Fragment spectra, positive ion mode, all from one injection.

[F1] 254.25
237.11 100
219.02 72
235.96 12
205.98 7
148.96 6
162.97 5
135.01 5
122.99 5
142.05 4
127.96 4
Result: Best ion formula, uncertain: C16H32NO+. This spectrum alone may not be enough to confirm it. RT = 54.3 min CE 35.

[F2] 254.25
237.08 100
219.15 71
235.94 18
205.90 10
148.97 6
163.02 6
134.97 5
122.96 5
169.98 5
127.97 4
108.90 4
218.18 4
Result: Best ion formula, uncertain: C16H32NO+. This spectrum alone may not be enough to confirm it. RT = 54.4 min CE 35.

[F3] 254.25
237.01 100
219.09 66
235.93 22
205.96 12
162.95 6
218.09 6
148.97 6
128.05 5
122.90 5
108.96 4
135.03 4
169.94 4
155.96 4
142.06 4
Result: Best ion formula, uncertain: C16H32NO+. This spectrum alone may not be enough to confirm it. RT = 54.4 min CE 35.

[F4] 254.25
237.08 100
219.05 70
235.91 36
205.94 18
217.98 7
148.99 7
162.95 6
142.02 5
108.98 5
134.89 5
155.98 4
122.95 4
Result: Best ion formula, uncertain: C16H32NO+. This spectrum alone may not be enough to confirm it. RT = 54.5 min CE 35.

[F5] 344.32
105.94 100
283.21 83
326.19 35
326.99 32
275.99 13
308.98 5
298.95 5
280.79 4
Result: Best ion formula, uncertain: C20H42NO3+. This spectrum alone may not be enough to confirm it. RT = 55.0 min CE 35.

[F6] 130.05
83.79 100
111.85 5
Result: Best ion formula, uncertain: C5H8NO3+. This spectrum alone may not be enough to confirm it. RT = 55.2 min CE 35.

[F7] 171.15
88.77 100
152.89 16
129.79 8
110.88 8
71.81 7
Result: Best ion formula, uncertain: C9H19N2O+. This spectrum alone may not be enough to confirm it. RT = 55.2 min CE 35.

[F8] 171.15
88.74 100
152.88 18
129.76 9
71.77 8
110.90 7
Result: Best ion formula, uncertain: C9H19N2O+. This spectrum alone may not be enough to confirm it. RT = 55.3 min CE 35.

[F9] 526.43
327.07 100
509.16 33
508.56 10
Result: Best ion formula, uncertain: C27H60NO8+. This spectrum alone may not be enough to confirm it. RT = 56.0 min CE 35.

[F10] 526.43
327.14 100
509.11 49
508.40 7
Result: Best ion formula, uncertain: C27H60NO8+. This spectrum alone may not be enough to confirm it. RT = 56.3 min CE 35.

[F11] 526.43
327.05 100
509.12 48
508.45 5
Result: Best ion formula, uncertain: C27H60NO8+. This spectrum alone may not be enough to confirm it. RT = 56.3 min CE 35.

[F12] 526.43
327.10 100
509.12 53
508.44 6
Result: Best ion formula, uncertain: C27H60NO8+. This spectrum alone may not be enough to confirm it. RT = 56.4 min CE 35.

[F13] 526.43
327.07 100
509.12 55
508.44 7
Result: Best ion formula, uncertain: C27H60NO8+. This spectrum alone may not be enough to confirm it. RT = 56.6 min CE 35.

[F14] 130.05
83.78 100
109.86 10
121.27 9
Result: Best ion formula, uncertain: C5H8NO3+. This spectrum alone may not be enough to confirm it. RT = 57.1 min CE 35.

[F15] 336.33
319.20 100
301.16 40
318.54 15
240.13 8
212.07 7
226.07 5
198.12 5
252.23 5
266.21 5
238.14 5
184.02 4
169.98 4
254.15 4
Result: Best ion formula, uncertain: C22H42NO+. This spectrum alone may not be enough to confirm it. RT = 57.2 min CE 35.

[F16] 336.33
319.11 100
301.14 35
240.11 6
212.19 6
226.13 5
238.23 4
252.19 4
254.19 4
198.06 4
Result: Best ion formula, uncertain: C22H42NO+. This spectrum alone may not be enough to confirm it. RT = 57.3 min CE 35.

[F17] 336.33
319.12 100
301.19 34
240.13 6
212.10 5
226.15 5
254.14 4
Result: Best ion formula, uncertain: C22H42NO+. This spectrum alone may not be enough to confirm it. RT = 57.3 min CE 35.

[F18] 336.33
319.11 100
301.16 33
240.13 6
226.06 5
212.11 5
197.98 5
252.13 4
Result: Best ion formula, uncertain: C22H42NO+. This spectrum alone may not be enough to confirm it. RT = 57.4 min CE 35.

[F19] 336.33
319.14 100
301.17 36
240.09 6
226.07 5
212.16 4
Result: Best ion formula, uncertain: C22H42NO+. This spectrum alone may not be enough to confirm it. RT = 57.4 min CE 35.

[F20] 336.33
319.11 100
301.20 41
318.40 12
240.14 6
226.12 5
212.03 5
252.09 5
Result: Best ion formula, uncertain: C22H42NO+. This spectrum alone may not be enough to confirm it. RT = 57.4 min CE 35.

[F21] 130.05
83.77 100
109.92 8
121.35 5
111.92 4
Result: Best ion formula, uncertain: C5H8NO3+. This spectrum alone may not be enough to confirm it. RT = 57.6 min CE 35.

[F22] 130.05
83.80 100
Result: Best ion formula, uncertain: C5H8NO3+. This spectrum alone may not be enough to confirm it. RT = 57.7 min CE 35.

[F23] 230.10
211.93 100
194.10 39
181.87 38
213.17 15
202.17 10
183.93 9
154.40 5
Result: Best ion formula, uncertain: C10H16NO5+. This spectrum alone may not be enough to confirm it. RT = 58.0 min CE 35.

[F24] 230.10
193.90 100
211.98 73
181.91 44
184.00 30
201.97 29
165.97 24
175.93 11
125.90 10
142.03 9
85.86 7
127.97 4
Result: Best ion formula, uncertain: C10H16NO5+. This spectrum alone may not be enough to confirm it. RT = 58.2 min CE 35.

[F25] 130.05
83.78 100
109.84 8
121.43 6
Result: Best ion formula, uncertain: C5H8NO3+. This spectrum alone may not be enough to confirm it. RT = 58.3 min CE 35.

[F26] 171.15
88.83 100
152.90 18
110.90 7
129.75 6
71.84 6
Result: Best ion formula, uncertain: C9H19N2O+. This spectrum alone may not be enough to confirm it. RT = 58.3 min CE 35.

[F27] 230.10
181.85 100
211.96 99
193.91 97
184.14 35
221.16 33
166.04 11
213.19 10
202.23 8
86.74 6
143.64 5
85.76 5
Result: Best ion formula, uncertain: C10H16NO5+. This spectrum alone may not be enough to confirm it. RT = 58.4 min CE 35.

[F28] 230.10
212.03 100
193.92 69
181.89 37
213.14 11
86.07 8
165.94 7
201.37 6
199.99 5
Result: Best ion formula, uncertain: C10H16NO5+. This spectrum alone may not be enough to confirm it. RT = 58.5 min CE 35.

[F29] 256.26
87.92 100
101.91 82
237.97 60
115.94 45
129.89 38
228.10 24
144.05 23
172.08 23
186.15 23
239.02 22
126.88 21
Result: Best ion formula, uncertain: C16H34NO+. This spectrum alone may not be enough to confirm it. RT = 59.4 min CE 35.

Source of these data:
Organism listed for the study: Solanum lycopersicum
Acquired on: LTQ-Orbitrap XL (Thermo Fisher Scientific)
Sample: isolate: KTP001; dev stage: stage 1 fruit; organism: Solanum lycopersicum
Dataset: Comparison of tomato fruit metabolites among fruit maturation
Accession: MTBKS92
